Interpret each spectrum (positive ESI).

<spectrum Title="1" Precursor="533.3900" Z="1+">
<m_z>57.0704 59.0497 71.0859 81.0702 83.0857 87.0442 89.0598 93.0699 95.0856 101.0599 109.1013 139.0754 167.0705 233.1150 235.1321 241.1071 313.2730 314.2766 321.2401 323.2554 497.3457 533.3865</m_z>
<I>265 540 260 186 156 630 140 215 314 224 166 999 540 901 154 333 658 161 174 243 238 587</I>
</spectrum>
Small ions: 109.1013 C8H13+, 95.0856 C7H11+, 93.0699 C7H9+, 89.0598 C4H9O2+, 87.0442 C4H7O2+, 83.0857 C6H11+, 81.0702 C6H9+, 71.0859 C5H11+, 59.0497 C3H7O+, 57.0704 C4H9+. Observed at 5.1 min.

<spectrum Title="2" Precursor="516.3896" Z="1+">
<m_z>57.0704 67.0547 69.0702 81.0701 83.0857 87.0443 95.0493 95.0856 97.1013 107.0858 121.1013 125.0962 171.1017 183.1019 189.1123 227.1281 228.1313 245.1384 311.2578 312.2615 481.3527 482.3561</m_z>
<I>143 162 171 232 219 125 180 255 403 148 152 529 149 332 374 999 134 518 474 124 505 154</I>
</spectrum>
Best ion formula, uncertain: C28H54NO7+. Observed at 5.1 min.
Peaks:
  m/z 57.0704 C4H9+
  m/z 67.0547 C5H7+
  m/z 69.0702 C5H9+
  m/z 81.0701 C6H9+
  m/z 83.0857 C6H11+
  m/z 87.0443 C4H7O2+
  m/z 95.0493 C6H7O+
  m/z 95.0856 C7H11+
  m/z 97.1013 C7H13+
  m/z 107.0858 C8H11+
  m/z 121.1013 C9H13+
  m/z 171.1017 C9H15O3+
  m/z 183.1019 C10H15O3+
  m/z 189.1123 C9H17O4+
  m/z 227.1281 C12H19O4+
  m/z 245.1384 C12H21O5+
  m/z 311.2578 C19H35O3+
  m/z 481.3527 C28H49O6+

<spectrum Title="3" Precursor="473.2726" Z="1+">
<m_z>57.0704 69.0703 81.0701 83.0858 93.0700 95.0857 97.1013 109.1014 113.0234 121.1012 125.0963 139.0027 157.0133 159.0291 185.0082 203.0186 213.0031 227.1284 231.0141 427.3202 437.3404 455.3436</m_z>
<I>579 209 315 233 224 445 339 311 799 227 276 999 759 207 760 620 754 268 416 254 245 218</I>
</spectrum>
C24H41O9+; most likely C24H40O9 as [M+H]+. No structure assigned. A better scan would help confirm this. (p = 0.74). Observed at 5.0 min.
Peaks:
  m/z 57.0704 C4H9+
  m/z 69.0703 C5H9+
  m/z 81.0701 C6H9+
  m/z 83.0858 C6H11+
  m/z 93.0700 C7H9+
  m/z 95.0857 C7H11+
  m/z 97.1013 C7H13+
  m/z 109.1014 C8H13+
  m/z 113.0234 C5H5O3+
  m/z 121.1012 C9H13+
  m/z 157.0133 C6H5O5+
  m/z 159.0291 C6H7O5+
  m/z 185.0082 C7H5O6+
  m/z 203.0186 C7H7O7+
  m/z 213.0031 C8H5O7+
  m/z 227.1284 C12H19O4+
  m/z 231.0141 C8H7O8+

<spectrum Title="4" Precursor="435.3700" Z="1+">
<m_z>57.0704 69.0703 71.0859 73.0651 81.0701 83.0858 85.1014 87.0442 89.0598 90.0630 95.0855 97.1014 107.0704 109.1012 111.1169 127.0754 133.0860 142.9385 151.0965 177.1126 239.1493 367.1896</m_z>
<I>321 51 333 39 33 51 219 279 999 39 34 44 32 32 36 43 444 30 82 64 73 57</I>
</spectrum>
Tentatively CCCCCCCCCCCCCCOCCOCCOCCOCCOCCO or a related isomer (C24H50O6, [M+H]+). Class: Organooxygen compounds. (p = 0.53). Observed at 5.1 min.
Peaks:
  m/z 57.0704 C4H9+
  m/z 69.0703 C5H9+
  m/z 71.0859 C5H11+
  m/z 83.0858 C6H11+
  m/z 85.1014 C6H13+
  m/z 87.0442 C4H7O2+
  m/z 97.1014 C7H13+
  m/z 127.0754 C7H11O2+
  m/z 151.0965 C6H15O4+
  m/z 239.1493 C10H23O6+
Ranked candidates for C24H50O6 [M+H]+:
  CCCCCCCCCCCCCCOCCOCCOCCOCCOCCO, p=53%
  not listed, p=47%

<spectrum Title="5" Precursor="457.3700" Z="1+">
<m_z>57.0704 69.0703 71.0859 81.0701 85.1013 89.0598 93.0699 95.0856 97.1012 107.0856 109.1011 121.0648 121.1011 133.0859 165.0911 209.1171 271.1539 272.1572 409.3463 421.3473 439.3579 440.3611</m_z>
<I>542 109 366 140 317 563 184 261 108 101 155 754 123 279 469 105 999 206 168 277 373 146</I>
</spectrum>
Best ion formula, uncertain: C30H49O3+. A better scan would help confirm this. (p = 0.59). Observed at 5.1 min.
Peaks:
  m/z 57.0704 C4H9+
  m/z 69.0703 C5H9+
  m/z 71.0859 C5H11+
  m/z 81.0701 C6H9+
  m/z 85.1013 C6H13+
  m/z 93.0699 C7H9+
  m/z 95.0856 C7H11+
  m/z 97.1012 C7H13+
  m/z 107.0856 C8H11+
  m/z 109.1011 C8H13+
  m/z 121.0648 C8H9O+
  m/z 121.1011 C9H13+
  m/z 165.0911 C10H13O2+
  m/z 209.1171 C12H17O3+
  m/z 409.3463 C29H45O+
  m/z 421.3473 C30H45O+
  m/z 439.3579 C30H47O2+

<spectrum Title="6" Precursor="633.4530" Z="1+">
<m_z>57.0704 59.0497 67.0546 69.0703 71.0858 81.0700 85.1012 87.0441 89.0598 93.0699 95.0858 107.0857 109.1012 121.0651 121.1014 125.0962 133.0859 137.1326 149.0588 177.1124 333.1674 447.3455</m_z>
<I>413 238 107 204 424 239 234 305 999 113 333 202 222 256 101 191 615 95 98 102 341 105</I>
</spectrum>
Tentatively CCCCCCCCCCCCOCCCCOCCOCCOCCOCCOCCOCCOCCOCCO or a related isomer (C32H66O10, [M+Na]+). Another ion of the same compound would help confirm this. (p = 0.50). Observed at 5.1 min.
Peaks:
  m/z 57.0704 C4H9+
  m/z 59.0497 C3H7O+
  m/z 67.0546 C5H7+
  m/z 69.0703 C5H9+
  m/z 71.0858 C5H11+
  m/z 81.0700 C6H9+
  m/z 85.1012 C6H13+
  m/z 87.0441 C4H7O2+
  m/z 89.0598 C4H9O2+
  m/z 93.0699 C7H9+
  m/z 95.0858 C7H11+
  m/z 107.0857 C8H11+
  m/z 109.1012 C8H13+
  m/z 121.0651 C8H9O+
  m/z 121.1014 C9H13+
  m/z 133.0859 C6H13O3+
  m/z 137.1326 C10H17+
  m/z 149.0588 C9H9O2+
  m/z 177.1124 C8H17O4+

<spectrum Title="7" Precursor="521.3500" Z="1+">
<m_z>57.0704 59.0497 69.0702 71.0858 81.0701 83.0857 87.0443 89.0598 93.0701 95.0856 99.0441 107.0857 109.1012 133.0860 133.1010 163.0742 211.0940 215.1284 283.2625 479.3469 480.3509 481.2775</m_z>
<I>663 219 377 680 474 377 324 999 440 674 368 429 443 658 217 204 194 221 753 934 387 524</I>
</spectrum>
Small ions: 133.1010 C10H13+, 109.1012 C8H13+, 107.0857 C8H11+, 95.0856 C7H11+, 93.0701 C7H9+, 89.0598 C4H9O2+, 87.0443 C4H7O2+, 83.0857 C6H11+, 81.0701 C6H9+, 71.0858 C5H11+, 69.0702 C5H9+, 59.0497 C3H7O+, 57.0704 C4H9+. Observed at 5.1 min.

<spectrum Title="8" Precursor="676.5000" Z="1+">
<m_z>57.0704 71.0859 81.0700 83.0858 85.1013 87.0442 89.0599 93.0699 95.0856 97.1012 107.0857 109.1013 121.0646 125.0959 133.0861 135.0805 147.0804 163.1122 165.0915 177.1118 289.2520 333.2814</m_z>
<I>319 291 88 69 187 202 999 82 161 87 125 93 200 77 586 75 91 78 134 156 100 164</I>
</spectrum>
Tentatively CCCCCCCCCCCCc1ccc(OCCOCCOCCOCCOCCOCCOCCOCCOCCO)cc1 or a related isomer (C36H66O10, [M+NH4]+). Class: Phenol ethers. (p = 0.52). Observed at 5.0 min.
Peaks:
  m/z 57.0704 C4H9+
  m/z 71.0859 C5H11+
  m/z 81.0700 C6H9+
  m/z 83.0858 C6H11+
  m/z 85.1013 C6H13+
  m/z 87.0442 C4H7O2+
  m/z 93.0699 C7H9+
  m/z 95.0856 C7H11+
  m/z 97.1012 C7H13+
  m/z 107.0857 C8H11+
  m/z 109.1013 C8H13+
  m/z 121.0646 C8H9O+
  m/z 135.0805 C9H11O+
  m/z 147.0804 C10H11O+
  m/z 163.1122 C11H15O+
  m/z 165.0915 C10H13O2+
  m/z 289.2520 C20H33O+
Ranked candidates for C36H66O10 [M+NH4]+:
  CCCCCCCCCCCCc1ccc(OCCOCCOCCOCCOCCOCCOCCOCCOCCO)cc1, p=31%
  not listed, p=69%

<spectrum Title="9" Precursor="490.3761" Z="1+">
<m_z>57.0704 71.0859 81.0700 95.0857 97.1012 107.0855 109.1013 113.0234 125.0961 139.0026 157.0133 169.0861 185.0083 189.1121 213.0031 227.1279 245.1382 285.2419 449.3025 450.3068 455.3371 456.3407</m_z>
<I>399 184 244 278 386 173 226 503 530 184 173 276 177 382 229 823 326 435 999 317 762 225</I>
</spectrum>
The ion is C26H52NO7+. Class: Glycerolipids. (p = 1.00). Observed at 5.0 min.
Peaks:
  m/z 57.0704 C4H9+
  m/z 71.0859 C5H11+
  m/z 81.0700 C6H9+
  m/z 95.0857 C7H11+
  m/z 97.1012 C7H13+
  m/z 107.0855 C8H11+
  m/z 109.1013 C8H13+
  m/z 113.0234 C5H5O3+
  m/z 157.0133 C6H5O5+
  m/z 169.0861 C9H13O3+
  m/z 189.1121 C9H17O4+
  m/z 227.1279 C12H19O4+
  m/z 245.1382 C12H21O5+
  m/z 285.2419 C17H33O3+
  m/z 455.3371 C26H47O6+

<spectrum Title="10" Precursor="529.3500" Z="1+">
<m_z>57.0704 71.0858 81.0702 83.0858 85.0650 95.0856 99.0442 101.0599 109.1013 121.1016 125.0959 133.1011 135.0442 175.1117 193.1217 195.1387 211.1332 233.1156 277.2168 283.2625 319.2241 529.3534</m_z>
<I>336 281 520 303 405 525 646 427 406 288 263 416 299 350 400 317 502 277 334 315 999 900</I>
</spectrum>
C30H50NaO6+; most likely C30H50O6 as [M+Na]+. No structure assigned. (p = 0.78). Observed at 5.1 min.
Peaks:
  m/z 57.0704 C4H9+
  m/z 71.0858 C5H11+
  m/z 81.0702 C6H9+
  m/z 83.0858 C6H11+
  m/z 85.0650 C5H9O+
  m/z 95.0856 C7H11+
  m/z 99.0442 C5H7O2+
  m/z 101.0599 C5H9O2+
  m/z 109.1013 C8H13+
  m/z 121.1016 C9H13+
  m/z 133.1011 C10H13+
  m/z 135.0442 C8H7O2+
  m/z 175.1117 C12H15O+
  m/z 193.1217 C12H17O2+
  m/z 195.1387 C12H19O2+
  m/z 211.1332 C12H19O3+
  m/z 277.2168 C18H29O2+
  m/z 283.2625 C18H35O2+
  m/z 319.2241 C18H32NaO3+
  m/z 529.3534 precursor

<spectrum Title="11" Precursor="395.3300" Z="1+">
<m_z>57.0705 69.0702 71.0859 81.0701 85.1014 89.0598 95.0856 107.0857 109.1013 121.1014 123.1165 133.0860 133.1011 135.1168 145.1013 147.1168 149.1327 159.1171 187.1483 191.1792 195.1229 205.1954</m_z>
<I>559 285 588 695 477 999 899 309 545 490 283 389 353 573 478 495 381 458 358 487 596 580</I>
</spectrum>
Best ion formula, uncertain: C28H43O+. This spectrum alone may not be enough to confirm it. (p = 0.60). Observed at 5.1 min.
Peaks:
  m/z 57.0705 C4H9+
  m/z 69.0702 C5H9+
  m/z 71.0859 C5H11+
  m/z 81.0701 C6H9+
  m/z 85.1014 C6H13+
  m/z 95.0856 C7H11+
  m/z 107.0857 C8H11+
  m/z 109.1013 C8H13+
  m/z 121.1014 C9H13+
  m/z 123.1165 C9H15+
  m/z 133.1011 C10H13+
  m/z 135.1168 C10H15+
  m/z 145.1013 C11H13+
  m/z 147.1168 C11H15+
  m/z 149.1327 C11H17+
  m/z 159.1171 C12H15+
  m/z 187.1483 C14H19+
  m/z 191.1792 C14H23+
  m/z 205.1954 C15H25+

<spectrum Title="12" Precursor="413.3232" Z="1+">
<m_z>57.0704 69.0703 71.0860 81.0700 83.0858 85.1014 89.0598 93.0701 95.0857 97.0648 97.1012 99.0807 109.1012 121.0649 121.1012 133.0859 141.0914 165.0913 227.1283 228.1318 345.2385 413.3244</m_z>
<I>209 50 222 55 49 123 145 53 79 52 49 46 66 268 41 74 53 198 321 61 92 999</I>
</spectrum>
Best ion formula, uncertain: C22H46NaO5+. Another ion of the same compound would help confirm this. (p = 0.63). Observed at 5.1 min.
Peaks:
  m/z 57.0704 C4H9+
  m/z 69.0703 C5H9+
  m/z 71.0860 C5H11+
  m/z 81.0700 C6H9+
  m/z 83.0858 C6H11+
  m/z 85.1014 C6H13+
  m/z 93.0701 C7H9+
  m/z 95.0857 C7H11+
  m/z 97.0648 C6H9O+
  m/z 97.1012 C7H13+
  m/z 99.0807 C6H11O+
  m/z 109.1012 C8H13+
  m/z 121.0649 C8H9O+
  m/z 121.1012 C9H13+
  m/z 141.0914 C8H13O2+
  m/z 413.3244 precursor

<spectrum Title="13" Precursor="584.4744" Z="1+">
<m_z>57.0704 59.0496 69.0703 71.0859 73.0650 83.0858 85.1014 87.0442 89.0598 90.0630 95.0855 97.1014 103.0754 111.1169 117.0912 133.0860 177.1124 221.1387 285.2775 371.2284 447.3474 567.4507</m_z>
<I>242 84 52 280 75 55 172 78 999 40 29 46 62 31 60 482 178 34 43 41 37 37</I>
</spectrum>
Tentatively CCCCCCCCCCCCCCOCCOCCOCCOCCOCCOCCOCCOCCO or a related isomer (C30H62O9, [M+NH4]+). Class: Organooxygen compounds. (p = 0.59). Observed at 5.1 min.
Peaks:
  m/z 57.0704 C4H9+
  m/z 59.0496 C3H7O+
  m/z 69.0703 C5H9+
  m/z 71.0859 C5H11+
  m/z 73.0650 C4H9O+
  m/z 83.0858 C6H11+
  m/z 85.1014 C6H13+
  m/z 87.0442 C4H7O2+
  m/z 89.0598 C4H9O2+
  m/z 97.1014 C7H13+
  m/z 103.0754 C5H11O2+
  m/z 117.0912 C6H13O2+
  m/z 133.0860 C6H13O3+
  m/z 177.1124 C8H17O4+
  m/z 285.2775 C18H37O2+
  m/z 371.2284 C16H35O9+
Ranked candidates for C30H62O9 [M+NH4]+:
  CCCCCCCCCCCCCCOCCOCCOCCOCCOCCOCCOCCOCCO, p=59%
  not listed, p=41%

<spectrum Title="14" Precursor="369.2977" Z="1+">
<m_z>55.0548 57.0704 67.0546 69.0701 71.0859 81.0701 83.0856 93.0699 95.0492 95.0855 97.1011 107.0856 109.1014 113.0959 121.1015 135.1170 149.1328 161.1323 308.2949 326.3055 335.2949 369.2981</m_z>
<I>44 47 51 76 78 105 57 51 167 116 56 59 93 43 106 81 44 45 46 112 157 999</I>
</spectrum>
Best ion formula, uncertain: C22H41O4+. A better scan would help confirm this. (p = 0.56). Observed at 5.1 min.
Peaks:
  m/z 55.0548 C4H7+
  m/z 57.0704 C4H9+
  m/z 67.0546 C5H7+
  m/z 69.0701 C5H9+
  m/z 71.0859 C5H11+
  m/z 81.0701 C6H9+
  m/z 83.0856 C6H11+
  m/z 93.0699 C7H9+
  m/z 95.0492 C6H7O+
  m/z 95.0855 C7H11+
  m/z 97.1011 C7H13+
  m/z 107.0856 C8H11+
  m/z 109.1014 C8H13+
  m/z 113.0959 C7H13O+
  m/z 121.1015 C9H13+
  m/z 135.1170 C10H15+
  m/z 149.1328 C11H17+
  m/z 161.1323 C12H17+
  m/z 369.2981 precursor

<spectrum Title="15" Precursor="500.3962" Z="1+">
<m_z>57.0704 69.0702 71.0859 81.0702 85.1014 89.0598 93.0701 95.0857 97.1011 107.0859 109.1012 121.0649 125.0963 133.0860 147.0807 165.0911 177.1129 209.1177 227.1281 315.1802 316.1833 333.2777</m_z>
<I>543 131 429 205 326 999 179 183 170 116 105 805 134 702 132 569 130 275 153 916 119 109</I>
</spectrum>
C28H54NO6+; most likely C28H50O6 as [M+NH4]+. No structure assigned. A better scan would help confirm this. (p = 0.76). Observed at 5.1 min.
Peaks:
  m/z 57.0704 C4H9+
  m/z 69.0702 C5H9+
  m/z 71.0859 C5H11+
  m/z 81.0702 C6H9+
  m/z 85.1014 C6H13+
  m/z 93.0701 C7H9+
  m/z 95.0857 C7H11+
  m/z 97.1011 C7H13+
  m/z 107.0859 C8H11+
  m/z 109.1012 C8H13+
  m/z 121.0649 C8H9O+
  m/z 147.0807 C10H11O+
  m/z 165.0911 C10H13O2+
  m/z 209.1177 C12H17O3+
  m/z 227.1281 C12H19O4+
  m/z 315.1802 C16H27O6+

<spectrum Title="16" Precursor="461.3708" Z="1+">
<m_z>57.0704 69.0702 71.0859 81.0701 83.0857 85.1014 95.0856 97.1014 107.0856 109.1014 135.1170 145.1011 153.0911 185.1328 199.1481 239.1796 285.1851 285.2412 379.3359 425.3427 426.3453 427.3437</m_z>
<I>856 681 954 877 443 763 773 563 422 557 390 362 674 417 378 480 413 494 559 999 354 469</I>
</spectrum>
Small ions: 145.1011 C11H13+, 135.1170 C10H15+, 109.1014 C8H13+, 107.0856 C8H11+, 97.1014 C7H13+, 95.0856 C7H11+, 85.1014 C6H13+, 83.0857 C6H11+, 81.0701 C6H9+, 71.0859 C5H11+, 69.0702 C5H9+, 57.0704 C4H9+. Observed at 5.0 min.

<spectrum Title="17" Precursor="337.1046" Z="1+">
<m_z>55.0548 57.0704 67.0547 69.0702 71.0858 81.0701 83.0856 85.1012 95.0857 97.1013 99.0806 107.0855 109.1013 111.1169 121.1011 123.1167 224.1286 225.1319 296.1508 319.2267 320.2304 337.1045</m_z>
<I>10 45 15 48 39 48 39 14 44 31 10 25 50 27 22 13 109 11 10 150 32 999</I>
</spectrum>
C18H18NaO5+; most likely C18H18O5 as [M+Na]+. No structure assigned. (p = 0.73). Observed at 5.0 min.
Peaks:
  m/z 55.0548 C4H7+
  m/z 57.0704 C4H9+
  m/z 67.0547 C5H7+
  m/z 69.0702 C5H9+
  m/z 71.0858 C5H11+
  m/z 81.0701 C6H9+
  m/z 83.0856 C6H11+
  m/z 85.1012 C6H13+
  m/z 95.0857 C7H11+
  m/z 97.1013 C7H13+
  m/z 99.0806 C6H11O+
  m/z 107.0855 C8H11+
  m/z 109.1013 C8H13+
  m/z 121.1011 C9H13+
  m/z 337.1045 precursor

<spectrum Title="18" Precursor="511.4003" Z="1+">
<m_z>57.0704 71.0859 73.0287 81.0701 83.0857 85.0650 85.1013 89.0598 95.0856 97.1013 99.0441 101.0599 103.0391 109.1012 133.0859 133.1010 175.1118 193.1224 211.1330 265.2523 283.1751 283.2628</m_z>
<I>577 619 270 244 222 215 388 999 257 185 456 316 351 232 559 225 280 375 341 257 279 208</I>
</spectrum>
Formula candidates: C30H55O6+ (96% of fragment height). If right, neutral C30H54O6, [M+H]+. Assuming C30H55O6+: main product ions: 283.2628 C18H35O2+, 265.2523 C18H33O+, 211.1330 C12H19O3+, 193.1224 C12H17O2+, 175.1118 C12H15O+, 133.1010 C10H13+, 109.1012 C8H13+, 103.0391 C4H7O3+, 101.0599 C5H9O2+, 99.0441 C5H7O2+, 97.1013 C7H13+, 95.0856 C7H11+, 85.1013 C6H13+, 85.0650 C5H9O+, 83.0857 C6H11+, 81.0701 C6H9+, 73.0287 C3H5O2+, 71.0859 C5H11+, 57.0704 C4H9+. Observed at 5.1 min.

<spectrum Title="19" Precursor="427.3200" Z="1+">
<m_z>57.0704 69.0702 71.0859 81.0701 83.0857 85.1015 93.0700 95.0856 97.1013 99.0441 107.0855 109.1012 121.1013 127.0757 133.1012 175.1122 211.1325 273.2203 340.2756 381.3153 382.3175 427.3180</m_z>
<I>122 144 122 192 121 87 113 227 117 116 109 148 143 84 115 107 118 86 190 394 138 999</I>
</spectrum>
Best ion formula, uncertain: C28H43O3+. A better scan would help confirm this. (p = 0.88). Observed at 5.1 min.
Peaks:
  m/z 57.0704 C4H9+
  m/z 69.0702 C5H9+
  m/z 71.0859 C5H11+
  m/z 81.0701 C6H9+
  m/z 83.0857 C6H11+
  m/z 85.1015 C6H13+
  m/z 93.0700 C7H9+
  m/z 95.0856 C7H11+
  m/z 97.1013 C7H13+
  m/z 99.0441 C5H7O2+
  m/z 107.0855 C8H11+
  m/z 109.1012 C8H13+
  m/z 121.1013 C9H13+
  m/z 127.0757 C7H11O2+
  m/z 133.1012 C10H13+
  m/z 175.1122 C12H15O+
  m/z 211.1325 C12H19O3+
  m/z 273.2203 C19H29O+
  m/z 340.2756 C24H36O+•
  m/z 381.3153 C27H41O+
  m/z 427.3180 precursor

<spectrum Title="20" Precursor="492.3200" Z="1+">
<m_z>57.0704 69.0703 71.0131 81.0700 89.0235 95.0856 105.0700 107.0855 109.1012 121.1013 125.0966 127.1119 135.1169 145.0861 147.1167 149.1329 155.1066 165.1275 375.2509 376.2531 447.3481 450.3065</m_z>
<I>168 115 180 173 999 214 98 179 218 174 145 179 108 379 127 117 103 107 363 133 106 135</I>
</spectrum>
C24H46NO9+; most likely C24H42O9 as [M+NH4]+. No structure assigned. A better scan would help confirm this. (p = 0.71). Observed at 5.1 min.
Peaks:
  m/z 57.0704 C4H9+
  m/z 69.0703 C5H9+
  m/z 71.0131 C3H3O2+
  m/z 81.0700 C6H9+
  m/z 89.0235 C3H5O3+
  m/z 95.0856 C7H11+
  m/z 105.0700 C8H9+
  m/z 107.0855 C8H11+
  m/z 109.1012 C8H13+
  m/z 121.1013 C9H13+
  m/z 127.1119 C8H15O+
  m/z 135.1169 C10H15+
  m/z 145.0861 C7H13O3+
  m/z 147.1167 C11H15+
  m/z 149.1329 C11H17+
  m/z 155.1066 C9H15O2+
  m/z 165.1275 C11H17O+
  m/z 375.2509 C23H35O4+
  m/z 450.3065 C22H44NO8+

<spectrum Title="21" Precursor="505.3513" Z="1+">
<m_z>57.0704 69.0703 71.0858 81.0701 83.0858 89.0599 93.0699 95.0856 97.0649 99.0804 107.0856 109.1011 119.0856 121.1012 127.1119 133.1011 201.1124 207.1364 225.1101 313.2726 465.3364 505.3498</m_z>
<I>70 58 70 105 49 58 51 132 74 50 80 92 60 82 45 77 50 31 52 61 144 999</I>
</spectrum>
Best ion formula, uncertain: C30H49O6+. A better scan would help confirm this. (p = 0.66). Observed at 5.1 min.
Peaks:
  m/z 57.0704 C4H9+
  m/z 69.0703 C5H9+
  m/z 71.0858 C5H11+
  m/z 81.0701 C6H9+
  m/z 83.0858 C6H11+
  m/z 93.0699 C7H9+
  m/z 95.0856 C7H11+
  m/z 97.0649 C6H9O+
  m/z 99.0804 C6H11O+
  m/z 107.0856 C8H11+
  m/z 109.1011 C8H13+
  m/z 119.0856 C9H11+
  m/z 121.1012 C9H13+
  m/z 127.1119 C8H15O+
  m/z 133.1011 C10H13+
  m/z 201.1124 C10H17O4+
  m/z 313.2726 C19H37O3+
  m/z 505.3498 precursor

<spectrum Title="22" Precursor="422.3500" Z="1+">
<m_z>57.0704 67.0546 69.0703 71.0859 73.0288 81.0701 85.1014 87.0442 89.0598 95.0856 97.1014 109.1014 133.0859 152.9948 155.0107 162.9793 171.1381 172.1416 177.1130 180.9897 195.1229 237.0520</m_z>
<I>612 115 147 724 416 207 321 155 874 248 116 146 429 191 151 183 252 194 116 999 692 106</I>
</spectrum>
C22H48NO6+; most likely C22H44O6 as [M+NH4]+. No structure assigned. A better scan would help confirm this. (p = 0.75). Observed at 5.1 min.
Peaks:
  m/z 57.0704 C4H9+
  m/z 67.0546 C5H7+
  m/z 69.0703 C5H9+
  m/z 71.0859 C5H11+
  m/z 73.0288 C3H5O2+
  m/z 81.0701 C6H9+
  m/z 85.1014 C6H13+
  m/z 87.0442 C4H7O2+
  m/z 95.0856 C7H11+
  m/z 97.1014 C7H13+
  m/z 109.1014 C8H13+
  m/z 171.1381 C10H19O2+
  m/z 195.1229 C8H19O5+

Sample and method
Organism: Homo sapiens
MS platform: Q Exactive
Material: arm skin swab
Time: day 7
Extract: ethanol-water (9:1)
Method: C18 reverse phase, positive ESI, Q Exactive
